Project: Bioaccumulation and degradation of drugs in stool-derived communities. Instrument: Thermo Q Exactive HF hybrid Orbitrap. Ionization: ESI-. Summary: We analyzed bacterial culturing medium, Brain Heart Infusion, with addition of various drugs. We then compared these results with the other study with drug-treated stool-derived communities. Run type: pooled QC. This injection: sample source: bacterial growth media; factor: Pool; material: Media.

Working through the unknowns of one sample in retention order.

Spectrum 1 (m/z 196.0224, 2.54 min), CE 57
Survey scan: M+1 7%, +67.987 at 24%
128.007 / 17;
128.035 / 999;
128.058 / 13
Ion C6H7NNaO5-, likely [M-H+HCOONa]- of C5H7NO3; structure open. Another ion of the same compound would help confirm this.
Annotated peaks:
  128.035 C5H6NO3- (CHNaO2 lost)

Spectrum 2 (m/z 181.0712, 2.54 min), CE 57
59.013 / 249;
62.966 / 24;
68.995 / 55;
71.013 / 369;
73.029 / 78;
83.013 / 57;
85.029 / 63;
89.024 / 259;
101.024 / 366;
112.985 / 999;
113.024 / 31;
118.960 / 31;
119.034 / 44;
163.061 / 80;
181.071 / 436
Likely Mannitol, OCC(O)C(O)C(O)C(O)CO or a close isomer (C6H14O6, [M-H]-). Likely class: Organooxygen compounds. The spectrum may be mixed.
Annotated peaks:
  181.071 C6H13O6- precursor
  163.061 C6H11O5- (H2O lost)
  119.034 C4H7O4- (C2H6O2 lost)
  101.024 C4H5O3- (C2H8O3 lost)
  89.024 C3H5O3- (C3H8O3 lost)
  85.029 C4H5O2- (C2H8O4 lost)
  83.013 C4H3O2- (C2H10O4 lost)
  73.029 C3H5O2- (C3H8O4 lost)
  71.013 C3H3O2- (C3H10O4 lost)
  59.013 C2H3O2- (C4H10O4 lost)
Ranked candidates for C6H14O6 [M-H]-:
  Mannitol, OCC(O)C(O)C(O)C(O)CO: 0.88
  other: 0.12

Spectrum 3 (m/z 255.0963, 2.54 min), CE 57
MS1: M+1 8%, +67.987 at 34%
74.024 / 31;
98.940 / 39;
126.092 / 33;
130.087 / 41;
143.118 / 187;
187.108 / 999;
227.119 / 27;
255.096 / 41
Ion C9H16N2NaO5-, likely [M-H+HCOONa]- of C8H16N2O3; structure open. Likely class: Carboxylic acids and derivatives. Another ion of the same compound would help confirm this.
Annotated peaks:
  255.096 C9H16N2NaO5- precursor
  187.108 C8H15N2O3- (CHNaO2 lost)
  143.118 C7H15N2O- (C2HNaO4 lost)
  130.087 C6H12NO2- (C3H4NNaO3 lost)

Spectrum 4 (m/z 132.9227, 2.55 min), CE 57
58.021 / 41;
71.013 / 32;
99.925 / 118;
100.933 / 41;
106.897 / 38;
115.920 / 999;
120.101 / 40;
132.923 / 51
Reads as inorganic or metal-containing ion.

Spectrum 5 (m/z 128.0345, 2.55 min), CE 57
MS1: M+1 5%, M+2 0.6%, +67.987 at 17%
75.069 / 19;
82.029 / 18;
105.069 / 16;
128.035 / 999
Composition C5H6NO3-; not identified further. Possibly formed in the source.

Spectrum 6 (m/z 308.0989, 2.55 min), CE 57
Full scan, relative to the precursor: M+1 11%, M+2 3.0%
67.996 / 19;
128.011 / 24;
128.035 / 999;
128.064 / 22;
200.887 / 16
Ion formula probably C11H18NO9-. A better scan would help confirm this.
Annotated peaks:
  128.035 C5H6NO3- (C6H12O6 lost)
Ranked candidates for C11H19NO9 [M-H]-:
  NC(CCC(=O)OC1OC(CO)C(O)C(O)C1O)C(=O)O: 0.29
  other: 0.71

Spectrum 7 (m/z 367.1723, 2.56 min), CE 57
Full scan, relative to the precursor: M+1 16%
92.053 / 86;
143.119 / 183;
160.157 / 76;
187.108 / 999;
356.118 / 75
Precursor loses C6H12O6 to 187.108. No formula scored well. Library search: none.

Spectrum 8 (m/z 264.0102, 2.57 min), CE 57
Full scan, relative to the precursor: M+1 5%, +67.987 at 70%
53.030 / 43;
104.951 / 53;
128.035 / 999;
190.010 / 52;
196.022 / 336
Tentative formulas, best first: C8H11NO5PS- 0.54. The first would be C8H12NO5PS as [M-H]-. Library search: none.

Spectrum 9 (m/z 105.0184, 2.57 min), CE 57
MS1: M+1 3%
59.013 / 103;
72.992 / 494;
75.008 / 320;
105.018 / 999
Ion formula probably C3H5O4-.
Annotated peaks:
  105.018 C3H5O4- precursor
  75.008 C2H3O3- (CH2O lost)
  72.992 C2HO3- (CH4O lost)
  59.013 C2H3O2- (CH2O2 lost)

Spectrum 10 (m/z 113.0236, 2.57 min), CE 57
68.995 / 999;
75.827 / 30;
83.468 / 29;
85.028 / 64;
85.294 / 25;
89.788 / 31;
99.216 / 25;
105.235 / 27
Composition C5H5O3-; not identified further. Possibly formed in the source. Much of the strong signal is not assigned to this ion. The spectrum may be mixed.

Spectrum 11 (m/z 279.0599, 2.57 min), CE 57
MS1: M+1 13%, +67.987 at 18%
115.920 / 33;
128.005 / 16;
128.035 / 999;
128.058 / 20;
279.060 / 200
[M+Na-2H]- of C10H14N2O6; a weak lead is PyroGlu-Glu, O=C(O)CCC(NC(=O)C1CCC(=O)N1)C(=O)O or something close to it. Likely class: Carboxylic acids and derivatives. Another ion of the same compound would help confirm this.
Annotated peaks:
  279.060 C10H12N2NaO6- precursor
  128.035 C5H6NO3- (C5H6NNaO3 lost)

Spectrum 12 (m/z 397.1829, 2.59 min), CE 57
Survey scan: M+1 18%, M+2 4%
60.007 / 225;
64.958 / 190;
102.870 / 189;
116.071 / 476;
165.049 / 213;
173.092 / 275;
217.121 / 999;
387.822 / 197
Precursor loses C6H12O6 to 217.121. Tentative formulas, best first: C15H29N2O10- 0.35. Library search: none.

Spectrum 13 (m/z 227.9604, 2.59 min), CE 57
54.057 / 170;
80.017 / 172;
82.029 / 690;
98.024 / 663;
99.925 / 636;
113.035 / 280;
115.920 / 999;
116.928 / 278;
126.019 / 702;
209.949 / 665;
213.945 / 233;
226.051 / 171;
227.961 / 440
Reads as inorganic or metal-containing ion.

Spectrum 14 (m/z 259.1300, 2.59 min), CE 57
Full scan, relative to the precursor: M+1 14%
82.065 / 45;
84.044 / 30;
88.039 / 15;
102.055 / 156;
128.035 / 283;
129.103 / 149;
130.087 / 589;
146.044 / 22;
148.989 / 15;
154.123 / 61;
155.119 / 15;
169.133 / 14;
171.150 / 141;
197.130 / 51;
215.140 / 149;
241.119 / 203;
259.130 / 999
[M-H]- of C11H20N2O5; a weak lead is Leu-Glu, CC(C)CC(N)C(=O)NC(CCC(=O)O)C(=O)O or something close to it. Likely class: Carboxylic acids and derivatives.
Annotated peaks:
  259.130 C11H19N2O5- precursor
  241.119 C11H17N2O4- (H2O lost)
  215.140 C10H19N2O3- (CO2 lost)
  197.130 C10H17N2O2- (CH2O3 lost)
  171.150 C9H19N2O- (C2O4 lost)
  154.123 C9H16NO- (C2H3NO4 lost)
  130.087 C6H12NO2- (C5H7NO3 lost)
  129.103 C6H13N2O- (C5H6O4 lost)
  128.035 C5H6NO3- (C6H13NO2 lost)
  102.055 C4H8NO2- (C7H11NO3 lost)
  84.044 C4H6NO- (C7H13NO4 lost)
  82.065 C5H8N- (C6H11NO5 lost)
Ranked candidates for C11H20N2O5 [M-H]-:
  Leu-Glu, CC(C)CC(N)C(=O)NC(CCC(=O)O)C(=O)O: 0.10
  Isoleucylglutamate, CCC(C)C(N)C(=O)NC(CCC(=O)O)C(=O)O: 0.07
  other: 0.83

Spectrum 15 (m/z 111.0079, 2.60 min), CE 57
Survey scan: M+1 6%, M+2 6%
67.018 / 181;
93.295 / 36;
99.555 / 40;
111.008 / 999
Ion C5H3O3-, likely [M-H]- of C5H4O3; structure open. A better scan would help confirm this.
Annotated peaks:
  111.008 C5H3O3- precursor
  67.018 C4H3O- (CO2 lost)
Ranked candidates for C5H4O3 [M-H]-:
  Citraconic anhydride, CC1=CC(=O)OC1=O: 0.08
  2-Furoic acid, O=C(O)c1ccco1: 0.05
  4-hydroxy-5-methylidenefuran-2-one, C=C1OC(=O)C=C1O: 0.04
  3-Furoic acid, O=C(O)c1ccoc1: 0.03
  other: 0.80

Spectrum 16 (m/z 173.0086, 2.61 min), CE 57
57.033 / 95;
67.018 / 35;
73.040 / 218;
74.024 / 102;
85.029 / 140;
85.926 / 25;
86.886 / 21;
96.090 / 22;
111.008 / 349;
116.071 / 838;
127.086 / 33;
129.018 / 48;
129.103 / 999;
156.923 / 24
Ion C6H5O6-, likely [M-H]- of C6H6O6; structure open. Much of the strong signal is not assigned to this ion. The spectrum may be mixed.
